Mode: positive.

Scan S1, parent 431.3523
High (>25%):
151.0757 [C9H11O2+], 431.3519 [C28H47O3+ precursor]
Mid (5-25%):
152.0788, 191.1050, 221.1161, 231.1387 [C15H19O2+], 413.3412 [C28H45O2+ loss of H2O]
Low (<5%):
177.0914 [C11H13O2+], 203.1061, 217.1208
What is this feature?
C28H47O3+; most likely C28H46O3 as [M+H]+. No structure assigned. Likely class: Prenol lipids. RT 404 s.
Structure candidates for C28H46O3 [M+H]+, most likely first: 0.08 Cc1c(O)cc2c(c1C)OC(C)(C(=O)CCC(C)CCCC(C)CCCC(C)C)CC2 (in silico); 0.04 Cc1c(O)cc2c(c1C)OC(C)(CCCC(C)CCCC(C)CCCC(C)C)CC2=O; 0.88 other

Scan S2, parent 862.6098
High (>25%):
255.2323 [C16H31O2+], 862.6096 [C42H88NO16+ precursor]
Mid (5-25%):
89.0597 [C4H9O2+], 133.0865 [C6H13O3+], 256.2349
Low (<5%):
177.1119 [C8H17O4+], 299.2566, 845.5804
What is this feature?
Likely CCCCCCCCCCCCCC(=O)OCCOCCOCCOCCOCCOCCOCCOCCOCCOCCOCCOCCOCCOCCO or a close isomer (C42H84O16, [M+NH4]+). Likely class: Fatty Acyls. RT 406 s.
Structure candidates for C42H84O16 [M+NH4]+, most likely first: 0.78 CCCCCCCCCCCCCC(=O)OCCOCCOCCOCCOCCOCCOCCOCCOCCOCCOCCOCCOCCOCCO; 0.22 other

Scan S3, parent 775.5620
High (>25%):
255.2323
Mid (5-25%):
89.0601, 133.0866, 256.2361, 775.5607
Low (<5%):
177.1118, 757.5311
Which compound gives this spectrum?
Ion formula probably C39H81O14+. The selected precursor is its M+2 isotope peak. RT 407 s.

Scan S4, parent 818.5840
High (>25%):
255.2326 [C16H31O2+], 818.5841 [C40H84NO15+ precursor]
Mid (5-25%):
133.0859 [C6H13O3+], 256.2356
Low (<5%):
89.0607 [C4H9O2+], 177.1106, 801.5544
Which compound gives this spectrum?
Likely CCCCCCCCCCCCCC(=O)OCCOCCOCCOCCOCCOCCOCCOCCOCCOCCOCCOCCOCCO or a close isomer (C40H80O15, [M+NH4]+). Likely class: Fatty Acyls. RT 408 s.
Structure candidates for C40H80O15 [M+NH4]+, most likely first: 0.78 CCCCCCCCCCCCCC(=O)OCCOCCOCCOCCOCCOCCOCCOCCOCCOCCOCCOCCOCCO; 0.22 other

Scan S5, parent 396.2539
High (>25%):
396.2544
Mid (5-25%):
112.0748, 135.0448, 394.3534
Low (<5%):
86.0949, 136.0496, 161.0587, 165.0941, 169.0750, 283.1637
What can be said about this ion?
Ion formula probably C25H34NO3+. RT 420 s.

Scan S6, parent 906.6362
High (>25%):
255.2322 [C16H31O2+], 906.6382 [C44H92NO17+ precursor]
Mid (5-25%):
89.0598 [C4H9O2+], 133.0865 [C6H13O3+], 256.2354
Low (<5%):
177.1129, 257.2393
What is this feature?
Likely CCCCCCCCCCCCCC(=O)OCCOCCOCCOCCOCCOCCOCCOCCOCCOCCOCCOCCOCCOCCOCCO or a close isomer (C44H88O17, [M+NH4]+). Likely class: Fatty Acyls. RT 406 s.
Structure candidates for C44H88O17 [M+NH4]+, most likely first: 0.78 CCCCCCCCCCCCCC(=O)OCCOCCOCCOCCOCCOCCOCCOCCOCCOCCOCCOCCOCCOCCOCCO; 0.22 other

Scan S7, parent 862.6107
High (>25%):
255.2321 [C16H31O2+], 862.6082 [C42H88NO16+ precursor]
Mid (5-25%):
89.0606 [C4H9O2+], 133.0869 [C6H13O3+], 256.2355
Low (<5%):
845.5849
Best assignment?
Likely CCCCCCCCCCCCCC(=O)OCCOCCOCCOCCOCCOCCOCCOCCOCCOCCOCCOCCOCCOCCO or a close isomer (C42H84O16, [M+NH4]+). Likely class: Fatty Acyls. RT 408 s.
Structure candidates for C42H84O16 [M+NH4]+, most likely first: 0.78 CCCCCCCCCCCCCC(=O)OCCOCCOCCOCCOCCOCCOCCOCCOCCOCCOCCOCCOCCOCCO; 0.22 other

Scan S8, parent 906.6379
High (>25%):
255.2322 [C16H31O2+], 906.6360 [C44H92NO17+ precursor]
Mid (5-25%):
89.0602 [C4H9O2+], 133.0870 [C6H13O3+], 256.2357
Low (<5%):
177.1124 [C8H17O4+], 257.2394, 889.6047
What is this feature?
Likely CCCCCCCCCCCCCC(=O)OCCOCCOCCOCCOCCOCCOCCOCCOCCOCCOCCOCCOCCOCCOCCO or a close isomer (C44H88O17, [M+NH4]+). Likely class: Fatty Acyls. RT 404 s.
Structure candidates for C44H88O17 [M+NH4]+, most likely first: 0.78 CCCCCCCCCCCCCC(=O)OCCOCCOCCOCCOCCOCCOCCOCCOCCOCCOCCOCCOCCOCCOCCO; 0.22 other

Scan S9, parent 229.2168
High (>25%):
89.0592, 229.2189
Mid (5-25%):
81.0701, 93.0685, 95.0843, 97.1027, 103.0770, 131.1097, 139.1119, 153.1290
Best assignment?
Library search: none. No formula scored well. RT 417 s.

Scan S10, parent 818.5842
High (>25%):
255.2325 [C16H31O2+], 818.5847 [C40H84NO15+ precursor]
Mid (5-25%):
89.0601 [C4H9O2+], 133.0862 [C6H13O3+], 256.2356, 801.5563 [C40H81O15+ loss of NH3]
Low (<5%):
177.1125, 802.5602
What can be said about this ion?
Likely CCCCCCCCCCCCCC(=O)OCCOCCOCCOCCOCCOCCOCCOCCOCCOCCOCCOCCOCCO or a close isomer (C40H80O15, [M+NH4]+). Likely class: Fatty Acyls. RT 407 s.
Structure candidates for C40H80O15 [M+NH4]+, most likely first: 0.78 CCCCCCCCCCCCCC(=O)OCCOCCOCCOCCOCCOCCOCCOCCOCCOCCOCCOCCOCCO; 0.22 other

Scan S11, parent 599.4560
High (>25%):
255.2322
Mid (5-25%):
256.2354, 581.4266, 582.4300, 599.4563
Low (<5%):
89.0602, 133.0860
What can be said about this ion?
Ion formula probably C31H65O10+. The selected precursor is its M+2 isotope peak. RT 413 s.

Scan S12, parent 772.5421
High (>25%):
171.1385 [C10H19O2+], 772.5419 [C38H78NO14+ precursor]
Mid (5-25%):
172.1407
Low (<5%):
133.0901, 147.1199, 177.1104, 215.1684, 255.2295
What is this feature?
Tentatively CCCCCCCC(=O)OCCOCCOCCOCCOCCOCCOCCOCCOCCOCCOCCOC(=O)CCCCCCC or a related isomer (C38H74O14, [M+NH4]+). This scan alone may not settle the call. RT 418 s.
Structure candidates for C38H74O14 [M+NH4]+, most likely first: 0.23 CCCCCCCC(=O)OCCOCCOCCOCCOCCOCCOCCOCCOCCOCCOCCOC(=O)CCCCCCC; 0.19 CCCCCCCCCC(=O)OCCOCCOCCOCCOCCOCCOCCOCCOCCOCCOCCOC(=O)CCCCC; 0.11 CCCCCCCC(=O)OCCOCCOCCOCCOCCOCCOCCOCCOCCOCCOCCOC(=O)C(CC)CCCC; 0.04 CCCCC(CC)C(=O)OCCOCCOCCOCCOCCOCCOCCOCCOCCOCCOCCOC(=O)C(CC)CCCC; 0.43 other

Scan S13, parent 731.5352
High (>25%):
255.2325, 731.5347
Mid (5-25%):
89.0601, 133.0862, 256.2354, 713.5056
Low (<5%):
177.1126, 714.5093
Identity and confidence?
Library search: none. No formula scored well. Fragments with one fitting formula: 133.0862 C6H13O3+, 89.0601 C4H9O2+. RT 409 s.

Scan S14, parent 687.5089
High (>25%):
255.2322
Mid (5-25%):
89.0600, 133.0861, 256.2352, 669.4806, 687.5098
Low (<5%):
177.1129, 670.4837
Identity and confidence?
Ion formula probably C35H73O12+. The selected precursor is its M+2 isotope peak. RT 412 s.

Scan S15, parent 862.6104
High (>25%):
255.2321 [C16H31O2+], 862.6097 [C42H88NO16+ precursor]
Mid (5-25%):
89.0601 [C4H9O2+], 133.0868 [C6H13O3+], 256.2350
Low (<5%):
177.1118, 845.5886
What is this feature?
Likely CCCCCCCCCCCCCC(=O)OCCOCCOCCOCCOCCOCCOCCOCCOCCOCCOCCOCCOCCOCCO or a close isomer (C42H84O16, [M+NH4]+). Likely class: Fatty Acyls. RT 405 s.
Structure candidates for C42H84O16 [M+NH4]+, most likely first: 0.78 CCCCCCCCCCCCCC(=O)OCCOCCOCCOCCOCCOCCOCCOCCOCCOCCOCCOCCOCCOCCO; 0.22 other

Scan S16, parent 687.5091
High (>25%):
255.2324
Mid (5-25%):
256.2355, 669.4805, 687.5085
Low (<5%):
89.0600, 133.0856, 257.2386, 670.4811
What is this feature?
Ion formula probably C35H73O12+. The selected precursor is its M+2 isotope peak. RT 409 s.

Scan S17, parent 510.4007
High (>25%):
255.2319 [C16H31O2+]
Mid (5-25%):
256.2365, 493.3736 [C26H53O8+ loss of NH3], 510.3998 [C26H56NO8+ precursor]
Low (<5%):
89.0596, 133.0862, 142.0265, 494.3784
Annotation?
Tentatively CCCCCCCCCCCCCC(=O)OCCOCCOCCOCCOCCOCCO or a related isomer (C26H52O8, [M+NH4]+). Likely class: Fatty Acyls. RT 416 s.
Structure candidates for C26H52O8 [M+NH4]+, most likely first: 0.60 CCCCCCCCCCCCCC(=O)OCCOCCOCCOCCOCCOCCO; 0.40 other

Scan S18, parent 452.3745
High (>25%):
154.1224 [C9H16NO+], 452.3749 [C27H50NO4+ precursor]
Mid (5-25%):
155.1263, 434.3632 [C27H48NO3+ loss of H2O]
Low (<5%):
172.1320, 435.3683
What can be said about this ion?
Ion formula C27H50NO4+; adduct and structure open. This scan alone may not settle the call. RT 419 s.

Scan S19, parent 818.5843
High (>25%):
255.2323 [C16H31O2+], 818.5839 [C40H84NO15+ precursor]
Mid (5-25%):
89.0599 [C4H9O2+], 133.0862 [C6H13O3+], 256.2360, 801.5559 [C40H81O15+ loss of NH3]
Low (<5%):
177.1126, 802.5622
What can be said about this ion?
Likely CCCCCCCCCCCCCC(=O)OCCOCCOCCOCCOCCOCCOCCOCCOCCOCCOCCOCCOCCO or a close isomer (C40H80O15, [M+NH4]+). Likely class: Fatty Acyls. RT 406 s.
Structure candidates for C40H80O15 [M+NH4]+, most likely first: 0.78 CCCCCCCCCCCCCC(=O)OCCOCCOCCOCCOCCOCCOCCOCCOCCOCCOCCOCCOCCO; 0.22 other

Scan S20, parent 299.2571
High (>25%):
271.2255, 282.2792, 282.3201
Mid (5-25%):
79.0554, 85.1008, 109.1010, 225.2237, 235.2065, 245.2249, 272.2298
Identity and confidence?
Ion formula probably C18H35O3+. This scan alone may not settle the call. RT 424 s.

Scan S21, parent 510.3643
High (>25%):
227.2010 [C14H27O2+]
Mid (5-25%):
228.2049, 255.2311, 510.3632 [C25H52NO9+ precursor]
Low (<5%):
465.3409
What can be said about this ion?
Ion formula probably C25H52NO9+. RT 404 s.
Structure candidates for C25H48O9 [M+NH4]+, most likely first: 0.42 CCCCCCCCCCCC(=O)OCCOCCOCCOCCOCCOCC(=O)OC; 0.12 CCCCCCCCCCCC(=O)OCCOCCOCCOCCOCCOCCC(=O)O; 0.46 other

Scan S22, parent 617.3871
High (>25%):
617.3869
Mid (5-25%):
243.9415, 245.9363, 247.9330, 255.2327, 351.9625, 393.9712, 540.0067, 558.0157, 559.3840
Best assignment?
Ion formula probably C30H58NaO11+. This scan alone may not settle the call. RT 411 s.

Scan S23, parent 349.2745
High (>25%):
349.2740 [C22H37O3+ precursor]
Mid (5-25%):
123.0814 [C8H11O+], 151.1120 [C10H15O+], 179.1448, 303.2324 [C20H31O2+ loss of C2H6O]
Low (<5%):
93.0695 [C7H9+], 95.0863 [C7H11+], 152.1158, 179.1046, 331.2707
Identity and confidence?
Ion formula probably C22H37O3+. RT 424 s.

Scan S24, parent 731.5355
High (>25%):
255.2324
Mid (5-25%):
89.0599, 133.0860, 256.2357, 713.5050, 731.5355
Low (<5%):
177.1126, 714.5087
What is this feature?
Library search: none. No formula scored well. Fragments with one fitting formula: 133.0860 C6H13O3+, 89.0599 C4H9O2+. RT 408 s.

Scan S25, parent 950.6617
High (>25%):
255.2322 [C16H31O2+], 950.6635 [C46H96NO18+ precursor]
Mid (5-25%):
89.0594 [C4H9O2+], 133.0873, 256.2359
Low (<5%):
177.1129, 299.2579, 933.6367
Annotation?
Likely CCCCCCCCCCCCCC(=O)OCCOCCOCCOCCOCCOCCOCCOCCOCCOCCOCCOCCOCCOCCOCCOCCO or a close isomer (C46H92O18, [M+NH4]+). Likely class: Fatty Acyls. RT 404 s.
Structure candidates for C46H92O18 [M+NH4]+, most likely first: 0.73 CCCCCCCCCCCCCC(=O)OCCOCCOCCOCCOCCOCCOCCOCCOCCOCCOCCOCCOCCOCCOCCOCCO; 0.27 other

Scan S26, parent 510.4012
High (>25%):
255.2323 [C16H31O2+]
Mid (5-25%):
256.2357, 493.3722, 510.4011 [C26H56NO8+ precursor]
Low (<5%):
133.0852, 257.2388, 494.3799
What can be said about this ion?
Tentatively CCCCCCCCCCCCCC(=O)OCCOCCOCCOCCOCCOCCO or a related isomer (C26H52O8, [M+NH4]+). Likely class: Fatty Acyls. RT 413 s.
Structure candidates for C26H52O8 [M+NH4]+, most likely first: 0.60 CCCCCCCCCCCCCC(=O)OCCOCCOCCOCCOCCOCCO; 0.40 other

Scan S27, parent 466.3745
High (>25%):
255.2324 [C16H31O2+]
Mid (5-25%):
256.2360, 449.3489 [C24H49O7+ loss of NH3]
Low (<5%):
227.2001, 450.3504, 466.3758 [C24H52NO7+ precursor]
What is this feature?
Tentatively CCCCCCCCCCCCCC(=O)OCCOCCOCCOCCOCCO or a related isomer (C24H48O7, [M+NH4]+). Likely class: Fatty Acyls. RT 415 s.
Structure candidates for C24H48O7 [M+NH4]+, most likely first: 0.67 CCCCCCCCCCCCCC(=O)OCCOCCOCCOCCOCCO; 0.33 other

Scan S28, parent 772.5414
High (>25%):
171.1384 [C10H19O2+], 772.5425 [C38H78NO14+ precursor]
Mid (5-25%):
172.1421
Low (<5%):
215.1686
Best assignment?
[M+NH4]+ of C38H74O14, probably CCCCCCCC(=O)OCCOCCOCCOCCOCCOCCOCCOCCOCCOCCOCCOC(=O)CCCCCCC. Likely class: Glycerolipids. RT 418 s.
Structure candidates for C38H74O14 [M+NH4]+, most likely first: 0.72 CCCCCCCC(=O)OCCOCCOCCOCCOCCOCCOCCOCCOCCOCCOCCOC(=O)CCCCCCC; 0.06 CCCCCCCC(=O)OCCOCCOCCOCCOCCOCCOCCOCCOCCOCCOCCOC(=O)C(CC)CCCC; 0.04 CCCCC(CC)C(=O)OCCOCCOCCOCCOCCOCCOCCOCCOCCOCCOCCOC(=O)C(CC)CCCC; 0.18 other

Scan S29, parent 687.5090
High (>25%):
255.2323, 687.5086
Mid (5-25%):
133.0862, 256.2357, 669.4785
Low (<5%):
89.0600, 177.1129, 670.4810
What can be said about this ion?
Ion formula probably C35H73O12+. The selected precursor is its M+2 isotope peak. RT 410 s.

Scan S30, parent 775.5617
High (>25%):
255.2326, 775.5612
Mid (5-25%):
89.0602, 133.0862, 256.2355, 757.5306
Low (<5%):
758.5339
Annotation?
Ion formula probably C39H81O14+. The selected precursor is its M+2 isotope peak. RT 408 s.

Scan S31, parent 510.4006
High (>25%):
255.2324 [C16H31O2+]
Mid (5-25%):
256.2352, 493.3741 [C26H53O8+ loss of NH3], 494.3777, 510.4008 [C26H56NO8+ precursor]
Low (<5%):
133.0869, 257.2388
Which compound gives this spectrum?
Tentatively CCCCCCCCCCCCCC(=O)OCCOCCOCCOCCOCCOCCO or a related isomer (C26H52O8, [M+NH4]+). Likely class: Fatty Acyls. RT 415 s.
Structure candidates for C26H52O8 [M+NH4]+, most likely first: 0.60 CCCCCCCCCCCCCC(=O)OCCOCCOCCOCCOCCOCCO; 0.40 other

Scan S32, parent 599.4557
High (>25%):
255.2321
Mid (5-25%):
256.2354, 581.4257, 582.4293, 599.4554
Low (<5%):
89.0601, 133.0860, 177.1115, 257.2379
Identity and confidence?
Ion formula probably C31H65O10+. The selected precursor is its M+2 isotope peak. RT 412 s.

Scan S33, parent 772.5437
High (>25%):
171.1381 [C10H19O2+], 772.5433 [C38H78NO14+ precursor]
Mid (5-25%):
143.1066 [C8H15O2+], 172.1418, 199.1711
Low (<5%):
89.0605 [C4H9O2+], 133.0840, 221.1362, 340.3058, 699.4269
What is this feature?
Tentatively CCCCCCCC(=O)OCCOCCOCCOCCOCCOCCOCCOCCOCCOCCOCCOC(=O)CCCCCCC or a related isomer (C38H74O14, [M+NH4]+). RT 420 s.
Structure candidates for C38H74O14 [M+NH4]+, most likely first: 0.27 CCCCCCCC(=O)OCCOCCOCCOCCOCCOCCOCCOCCOCCOCCOCCOC(=O)CCCCCCC; 0.24 CCCCCCCCCC(=O)OCCOCCOCCOCCOCCOCCOCCOCCOCCOCCOCCOC(=O)CCCCC; 0.14 CCCCCCCC(=O)OCCOCCOCCOCCOCCOCCOCCOCCOCCOCCOCCOC(=O)C(CC)CCCC; 0.05 CCCCC(CC)C(=O)OCCOCCOCCOCCOCCOCCOCCOCCOCCOCCOCCOC(=O)C(CC)CCCC; 0.30 other

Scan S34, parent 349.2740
High (>25%):
151.1124 [C10H15O+], 349.2740 [C22H37O3+ precursor]
Mid (5-25%):
123.0818, 179.1423 [C12H19O+]
Low (<5%):
119.0874, 121.1008 [C9H13+], 122.0702, 152.1146, 180.1466, 303.2322 [C20H31O2+ loss of C2H6O]
What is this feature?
Ion formula C22H37O3+; adduct and structure open. This scan alone may not settle the call. RT 425 s.

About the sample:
Organism or sample type: Homo sapiens
Acquired on: maXis impact HD
Preparation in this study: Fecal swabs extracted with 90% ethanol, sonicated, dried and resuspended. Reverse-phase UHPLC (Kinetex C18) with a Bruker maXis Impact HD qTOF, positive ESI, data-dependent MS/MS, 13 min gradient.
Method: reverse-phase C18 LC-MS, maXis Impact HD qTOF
Extract: 90% ethanol-water
Material: stool (fecal swab)
Data set: American Gut Phase 1 - Metabolomics
